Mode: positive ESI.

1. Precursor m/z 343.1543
91.058 ... 94
95.086 ... 146 C7H11+
99.044 ... 94 C5H7O2+
105.036 ... 222
109.063 ... 98
120.099 ... 98
127.076 ... 190 C7H11O2+
132.099 ... 238
135.076 ... 87
141.086 ... 101
143.030 ... 88
158.890 ... 85
163.076 ... 1000 C10H11O2+ (C10H12O3 lost)
163.111 ... 88 C11H15O+ (C9H8O4 lost)
164.078 ... 210
169.085 ... 120 C9H13O3+ (C11H10O2 lost)
170.117 ... 94
173.116 ... 109
181.049 ... 645 C9H9O4+ (C11H14O lost)
187.097 ... 93 C9H15O4+ (C11H8O lost)
209.117 ... 133 C12H17O3+ (C8H6O2 lost)
211.132 ... 118 C12H19O3+ (C8H4O2 lost)
227.160 ... 112
233.158 ... 134
235.140 ... 135
273.191 ... 112
289.179 ... 89
291.189 ... 254
291.211 ... 136
305.175 ... 87
309.161 ... 157
309.209 ... 105
323.160 ... 103
325.094 ... 136
326.198 ... 95
343.153 ... 93 precursor
Interpretation: [M+H]+ of C20H22O5; a weak lead is Di(propylene glycol) dibenzoate, CC(COCC(C)OC(=O)c1ccccc1)OC(=O)c1ccccc1 or something close to it. Elutes at 3.6 min.
Chance of each structure for C20H22O5 [M+H]+: 0.43 Di(propylene glycol) dibenzoate, CC(COCC(C)OC(=O)c1ccccc1)OC(=O)c1ccccc1 | 0.12 3-(3-benzoyloxypropoxy)propyl benzoate, O=C(OCCCOCCCOC(=O)c1ccccc1)c1ccccc1 | 0.06 2-(2-benzoyloxypropoxy)propyl benzoate, CC(COC(=O)c1ccccc1)OCC(C)OC(=O)c1ccccc1 | 0.39 none of these

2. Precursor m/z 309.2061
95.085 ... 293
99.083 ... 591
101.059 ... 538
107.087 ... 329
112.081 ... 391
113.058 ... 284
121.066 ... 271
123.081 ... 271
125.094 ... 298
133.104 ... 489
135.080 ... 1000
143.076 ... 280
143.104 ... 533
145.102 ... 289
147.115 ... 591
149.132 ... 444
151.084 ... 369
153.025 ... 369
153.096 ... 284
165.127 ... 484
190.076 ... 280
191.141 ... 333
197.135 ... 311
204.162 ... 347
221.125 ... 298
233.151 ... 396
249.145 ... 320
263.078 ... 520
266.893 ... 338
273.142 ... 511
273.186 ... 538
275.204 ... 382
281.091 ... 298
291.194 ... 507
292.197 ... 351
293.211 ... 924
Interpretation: Composition C18H29O4+; not identified further. Much of the strong signal is not assigned to this ion. Elutes at 3.6 min.

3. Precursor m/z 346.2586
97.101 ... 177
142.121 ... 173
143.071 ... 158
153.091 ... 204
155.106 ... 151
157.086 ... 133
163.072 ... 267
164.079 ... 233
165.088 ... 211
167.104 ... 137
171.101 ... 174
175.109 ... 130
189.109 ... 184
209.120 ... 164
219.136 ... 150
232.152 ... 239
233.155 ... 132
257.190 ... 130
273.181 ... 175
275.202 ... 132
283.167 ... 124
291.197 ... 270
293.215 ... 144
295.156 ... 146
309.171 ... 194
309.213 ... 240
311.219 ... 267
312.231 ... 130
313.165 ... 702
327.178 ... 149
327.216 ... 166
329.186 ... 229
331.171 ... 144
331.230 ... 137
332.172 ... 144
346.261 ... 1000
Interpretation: Ion formula probably C18H36NO5+. This scan alone may not settle the call. Much of the strong signal is not assigned to this ion. Elutes at 3.7 min.

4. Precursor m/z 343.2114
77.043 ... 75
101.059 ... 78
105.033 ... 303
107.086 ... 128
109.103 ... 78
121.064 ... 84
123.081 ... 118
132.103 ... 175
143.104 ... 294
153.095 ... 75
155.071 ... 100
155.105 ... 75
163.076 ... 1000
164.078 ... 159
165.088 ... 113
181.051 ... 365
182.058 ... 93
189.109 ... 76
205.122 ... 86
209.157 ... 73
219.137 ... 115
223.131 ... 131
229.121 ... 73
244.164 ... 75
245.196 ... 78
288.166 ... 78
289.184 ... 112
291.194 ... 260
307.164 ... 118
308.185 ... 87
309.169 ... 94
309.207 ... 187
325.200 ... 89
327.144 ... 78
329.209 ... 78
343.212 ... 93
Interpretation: Ion formula probably C18H31O6+. This ion alone may not settle the call. Elutes at 3.7 min.

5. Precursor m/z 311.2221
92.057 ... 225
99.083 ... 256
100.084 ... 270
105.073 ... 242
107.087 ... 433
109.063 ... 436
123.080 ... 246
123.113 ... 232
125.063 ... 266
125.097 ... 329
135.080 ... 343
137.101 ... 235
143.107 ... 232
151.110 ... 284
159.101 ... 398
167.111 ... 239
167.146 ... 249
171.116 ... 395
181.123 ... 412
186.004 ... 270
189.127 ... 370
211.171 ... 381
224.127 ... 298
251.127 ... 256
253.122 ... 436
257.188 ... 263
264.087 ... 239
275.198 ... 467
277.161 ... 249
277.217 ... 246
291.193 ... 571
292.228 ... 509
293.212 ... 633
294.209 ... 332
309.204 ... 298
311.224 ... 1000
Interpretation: Ion formula probably C18H31O4+. This scan alone may not settle the call. Elutes at 3.7 min.

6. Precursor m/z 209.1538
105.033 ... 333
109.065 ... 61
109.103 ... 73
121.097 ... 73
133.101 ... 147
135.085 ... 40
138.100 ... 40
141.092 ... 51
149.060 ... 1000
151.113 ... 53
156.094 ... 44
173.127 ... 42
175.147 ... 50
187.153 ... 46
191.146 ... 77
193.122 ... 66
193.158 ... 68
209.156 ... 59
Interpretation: Composition C13H21O2+; not identified further. Much of the strong signal is not assigned to this ion. Elutes at 3.7 min.

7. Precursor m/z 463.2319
99.045 ... 145 C5H7O2+
107.049 ... 1000 C7H7O+
121.104 ... 188
123.042 ... 259
145.066 ... 170
147.080 ... 161 C10H11O+
171.081 ... 171 C12H11O+
173.065 ... 298
174.102 ... 111
179.067 ... 120
187.112 ... 274 C13H15O+
189.128 ... 352 C13H17O+
209.111 ... 107
227.121 ... 135
231.133 ... 128
245.138 ... 136 C12H21O5+
251.124 ... 123
251.164 ... 109 C15H23O3+
275.129 ... 117 C16H19O4+ (C9H16O4 lost)
283.169 ... 403 C19H23O2+ (C6H12O6 lost)
284.171 ... 132
291.122 ... 109 C16H19O5+ (C9H16O3 lost)
301.169 ... 109
303.161 ... 136 C18H23O4+ (C7H12O4 lost)
307.170 ... 298
319.165 ... 128
321.169 ... 143 C18H25O5+ (C7H10O3 lost)
331.168 ... 128 C23H23O2+ (C2H12O6 lost)
349.182 ... 423
350.186 ... 184
373.175 ... 163
391.190 ... 262 C25H27O4+ (H8O4 lost)
409.197 ... 220
443.227 ... 109
461.223 ... 171
463.229 ... 344
Interpretation: [M+H]+ of C25H34O8; a weak lead is OCC1OC(OC(CCCCc2ccc(O)cc2)CCc2ccc(O)cc2)C(O)C(O)C1O or something close to it. Elutes at 3.7 min.
Chance of each structure for C25H34O8 [M+H]+: 0.14 OCC1OC(OC(CCCCc2ccc(O)cc2)CCc2ccc(O)cc2)C(O)C(O)C1O | 0.03 OCC1OC(Oc2ccc(CCCCC(O)CCc3ccc(O)cc3)cc2)C(O)C(O)C1O | 0.83 none of these

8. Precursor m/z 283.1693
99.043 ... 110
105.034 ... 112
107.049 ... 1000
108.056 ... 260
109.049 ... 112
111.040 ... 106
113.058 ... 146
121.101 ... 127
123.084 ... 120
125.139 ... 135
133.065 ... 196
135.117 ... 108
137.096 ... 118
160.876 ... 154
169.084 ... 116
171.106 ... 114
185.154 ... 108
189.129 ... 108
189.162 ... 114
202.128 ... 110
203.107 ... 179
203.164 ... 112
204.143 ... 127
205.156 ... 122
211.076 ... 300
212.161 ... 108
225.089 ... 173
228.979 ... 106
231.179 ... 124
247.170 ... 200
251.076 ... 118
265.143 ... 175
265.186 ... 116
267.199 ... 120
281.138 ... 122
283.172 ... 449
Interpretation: Ion formula probably C19H23O2+. Elutes at 3.7 min.

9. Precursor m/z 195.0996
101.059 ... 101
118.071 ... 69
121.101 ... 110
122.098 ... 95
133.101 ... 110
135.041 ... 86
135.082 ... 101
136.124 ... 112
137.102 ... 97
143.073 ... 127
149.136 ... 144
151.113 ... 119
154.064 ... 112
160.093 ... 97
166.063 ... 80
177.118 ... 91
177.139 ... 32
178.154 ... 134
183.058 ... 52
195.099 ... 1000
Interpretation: Ion formula probably C9H16NaO3+. This scan alone may not settle the call. Elutes at 3.8 min.

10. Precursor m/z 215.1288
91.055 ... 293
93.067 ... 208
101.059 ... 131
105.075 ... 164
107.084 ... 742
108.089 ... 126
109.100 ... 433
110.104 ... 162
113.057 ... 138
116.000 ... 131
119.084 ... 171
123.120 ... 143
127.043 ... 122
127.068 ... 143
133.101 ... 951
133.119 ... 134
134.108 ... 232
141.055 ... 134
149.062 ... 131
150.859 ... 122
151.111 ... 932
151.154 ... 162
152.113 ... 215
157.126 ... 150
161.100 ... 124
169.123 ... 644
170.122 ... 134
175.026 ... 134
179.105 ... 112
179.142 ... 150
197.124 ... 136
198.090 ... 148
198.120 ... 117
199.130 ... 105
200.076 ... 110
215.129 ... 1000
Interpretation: Composition C11H19O4+; not identified further. Elutes at 3.8 min.

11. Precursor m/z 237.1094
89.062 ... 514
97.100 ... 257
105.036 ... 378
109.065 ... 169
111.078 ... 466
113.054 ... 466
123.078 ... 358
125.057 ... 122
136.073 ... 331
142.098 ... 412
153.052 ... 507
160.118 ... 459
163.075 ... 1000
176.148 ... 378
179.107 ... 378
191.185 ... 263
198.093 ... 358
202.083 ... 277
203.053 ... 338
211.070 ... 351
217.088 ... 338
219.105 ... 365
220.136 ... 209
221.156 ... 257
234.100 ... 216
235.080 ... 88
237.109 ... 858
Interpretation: Composition C11H18NaO4+; not identified further. This ion alone may not settle the call. Elutes at 3.9 min.

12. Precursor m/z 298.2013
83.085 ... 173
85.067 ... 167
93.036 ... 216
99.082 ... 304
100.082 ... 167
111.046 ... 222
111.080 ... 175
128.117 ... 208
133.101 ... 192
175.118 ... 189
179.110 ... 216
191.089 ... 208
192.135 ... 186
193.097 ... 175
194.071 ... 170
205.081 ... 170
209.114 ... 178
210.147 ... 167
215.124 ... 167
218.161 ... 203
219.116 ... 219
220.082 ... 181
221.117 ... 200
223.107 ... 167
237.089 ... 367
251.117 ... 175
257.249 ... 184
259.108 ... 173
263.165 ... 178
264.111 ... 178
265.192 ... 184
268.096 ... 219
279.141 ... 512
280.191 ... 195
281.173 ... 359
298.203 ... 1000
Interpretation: Ion formula probably C16H28NO4+. Much of the strong signal is not assigned to this ion. Elutes at 3.9 min.

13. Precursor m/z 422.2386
85.871 ... 121
123.043 ... 154
123.081 ... 119 C8H11O+
125.058 ... 153
125.096 ... 172 C8H13O+
141.095 ... 104
153.086 ... 174
157.098 ... 113
161.131 ... 154
165.094 ... 145
171.101 ... 292 C9H15O3+
179.107 ... 106 C11H15O2+
189.114 ... 162 C12H15NO+•
193.048 ... 110
199.097 ... 281 C10H15O4+
209.117 ... 136 C12H17O3+
213.112 ... 110 C11H17O4+
217.111 ... 180 C13H15NO2+•
227.128 ... 811 C12H19O4+ (C7H17NO5 lost)
243.121 ... 193 C12H19O5+ (C7H17NO4 lost)
244.125 ... 104
245.138 ... 680 C12H21O5+ (C7H15NO4 lost)
269.160 ... 121 C11H25O7+ (C8H11NO2 lost)
293.209 ... 109
328.177 ... 109 C16H26NO6+ (C3H10O3 lost)
361.239 ... 109
385.221 ... 443
387.203 ... 1000 C19H31O8+ (H2O + NH3 lost)
388.204 ... 214
403.236 ... 137
403.273 ... 125
405.220 ... 128
406.278 ... 116
407.246 ... 119
420.196 ... 106
420.248 ... 169
Interpretation: Ion formula probably C19H36NO9+. This ion alone may not settle the call. Elutes at 4.0 min.

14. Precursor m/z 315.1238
105.033 ... 187 C7H5O+
143.099 ... 43
145.089 ... 43
149.060 ... 1000 C9H9O2+ (C9H10O3 lost)
150.063 ... 111
299.168 ... 41
Interpretation: Tentatively Diethylene glycol dibenzoate, O=C(OCCOCCOC(=O)c1ccccc1)c1ccccc1 (C18H18O5, [M+H]+). Elutes at 4.0 min.
Chance of each structure for C18H18O5 [M+H]+: 0.54 Diethylene glycol dibenzoate, O=C(OCCOCCOC(=O)c1ccccc1)c1ccccc1 | 0.46 none of these

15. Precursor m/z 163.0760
84.958 ... 30
92.879 ... 31
96.020 ... 25
105.033 ... 515 C7H5O+ (C3H6O lost)
106.035 ... 51
127.086 ... 29
131.047 ... 47
137.098 ... 52
139.980 ... 33
145.109 ... 41
160.073 ... 21
163.076 ... 1000 precursor
Interpretation: Composition C10H11O2+; not identified further. This scan alone may not settle the call. Elutes at 4.0 min.
Chance of each structure for C10H10O2 [M+H]+: 0.12 Allyl benzoate, C=CCOC(=O)c1ccccc1 | 0.08 1-(7-methoxycyclohepta-1,3,4,6-tetraen-1-yl)ethanone, COC1=CC=C=CC=C1C(C)=O | 0.08 Benzoylacetone, CC(=O)CC(=O)c1ccccc1 | 0.04 1-hexa-1,3,5-triynoxybutan-2-ol, C#CC#CC#COCC(O)CC | 0.03 [6-(2-methoxyethenyl)cyclohexa-2,4-dien-1-ylidene]methanone, COC=CC1C=CC=CC1=C=O | 0.65 none of these

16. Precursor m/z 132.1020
78.096 ... 41
84.936 ... 72
86.097 ... 415 C5H12N+ (CH2O2 lost)
87.098 ... 61
91.037 ... 41
113.961 ... 59
115.075 ... 65 C6H11O2+ (NH3 lost)
132.102 ... 1000 precursor
Interpretation: [M+H]+ of C6H13NO2; a weak lead is Leucine, CC(C)CC(N)C(=O)O or something close to it. Class: Carboxylic acids and derivatives. Elutes at 4.0 min.
Chance of each structure for C6H13NO2 [M+H]+: 0.59 Leucine, CC(C)CC(N)C(=O)O | 0.07 Isoleucine, CCC(C)C(N)C(=O)O | 0.34 none of these

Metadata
Organism: Homo sapiens
Mass spectrometer: maXis
Preparation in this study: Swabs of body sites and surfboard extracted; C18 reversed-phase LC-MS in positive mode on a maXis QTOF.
Run details: material: skin swab: Hand; method: C18 reversed phase, positive mode, maXis
Study: Surferbiome Ireland
